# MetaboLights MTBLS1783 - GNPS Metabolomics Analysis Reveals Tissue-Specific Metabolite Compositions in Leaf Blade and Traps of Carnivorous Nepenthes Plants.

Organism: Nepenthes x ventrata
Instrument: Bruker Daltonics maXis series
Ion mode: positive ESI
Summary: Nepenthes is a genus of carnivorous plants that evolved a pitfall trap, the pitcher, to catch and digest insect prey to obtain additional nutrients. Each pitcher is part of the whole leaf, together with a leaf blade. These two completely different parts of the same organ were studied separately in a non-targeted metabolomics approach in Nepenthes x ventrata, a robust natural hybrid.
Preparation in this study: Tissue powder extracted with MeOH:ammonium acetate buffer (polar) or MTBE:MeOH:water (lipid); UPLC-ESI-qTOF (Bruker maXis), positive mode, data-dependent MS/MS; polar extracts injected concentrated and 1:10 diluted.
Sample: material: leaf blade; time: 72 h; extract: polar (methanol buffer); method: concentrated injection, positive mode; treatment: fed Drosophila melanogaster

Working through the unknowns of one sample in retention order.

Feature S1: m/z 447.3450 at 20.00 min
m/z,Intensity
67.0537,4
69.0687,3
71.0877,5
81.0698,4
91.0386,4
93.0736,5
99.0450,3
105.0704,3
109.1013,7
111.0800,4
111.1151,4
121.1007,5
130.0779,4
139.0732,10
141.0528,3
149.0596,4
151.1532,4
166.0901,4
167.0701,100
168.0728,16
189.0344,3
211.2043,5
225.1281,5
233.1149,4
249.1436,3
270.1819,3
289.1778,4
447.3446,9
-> Best ion formula, uncertain: C28H47O4+. Confidence 0.57.
Fragment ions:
- m/z 81.0698 C6H9+
- m/z 109.1013 C8H13+
- m/z 121.1007 C9H13+
- m/z 149.0596 C9H9O2+
- m/z 167.0701 C9H11O3+
- m/z 211.2043 C14H27O+
- m/z 225.1281 C16H17O+
- m/z 289.1778 C18H25O3+ loss of C10H22O
- m/z 447.3446 precursor

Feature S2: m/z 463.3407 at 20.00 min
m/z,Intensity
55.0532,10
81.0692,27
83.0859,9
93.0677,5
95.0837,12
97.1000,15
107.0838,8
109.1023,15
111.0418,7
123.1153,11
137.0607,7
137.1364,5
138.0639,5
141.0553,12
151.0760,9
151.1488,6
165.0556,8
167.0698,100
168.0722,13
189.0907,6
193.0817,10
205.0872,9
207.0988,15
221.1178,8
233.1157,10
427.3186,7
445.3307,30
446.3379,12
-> C28H47O5+; most likely C28H46O5 as [M+H]+. No structure assigned. A better scan would help confirm this. Confidence 0.78.
Fragment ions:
- m/z 55.0532 C4H7+
- m/z 81.0692 C6H9+
- m/z 83.0859 C6H11+
- m/z 97.1000 C7H13+
- m/z 141.0553 C7H9O3+
- m/z 151.0760 C9H11O2+
- m/z 167.0698 C9H11O3+
- m/z 189.0907 C12H13O2+
- m/z 221.1178 C13H17O3+
- m/z 233.1157 C14H17O3+
- m/z 427.3186 C28H43O3+ loss of 2 H2O
- m/z 445.3307 C28H45O4+ loss of H2O
- m/z 446.3379 C28H46O4+•

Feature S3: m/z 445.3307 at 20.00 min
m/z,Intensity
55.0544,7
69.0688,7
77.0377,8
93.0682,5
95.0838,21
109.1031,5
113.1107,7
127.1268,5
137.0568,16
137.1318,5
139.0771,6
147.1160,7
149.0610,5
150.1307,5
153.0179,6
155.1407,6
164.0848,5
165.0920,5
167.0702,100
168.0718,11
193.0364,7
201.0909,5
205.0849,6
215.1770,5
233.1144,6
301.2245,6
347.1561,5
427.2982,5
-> Best ion formula, uncertain: C28H45O4+. Confidence 0.78.
Fragment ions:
- m/z 55.0544 C4H7+
- m/z 69.0688 C5H9+
- m/z 77.0377 C6H5+
- m/z 137.1318 C10H17+
- m/z 147.1160 C11H15+
- m/z 153.0179 C7H5O4+
- m/z 167.0702 C9H11O3+
- m/z 201.0909 C13H13O2+
- m/z 205.0849 C12H13O3+
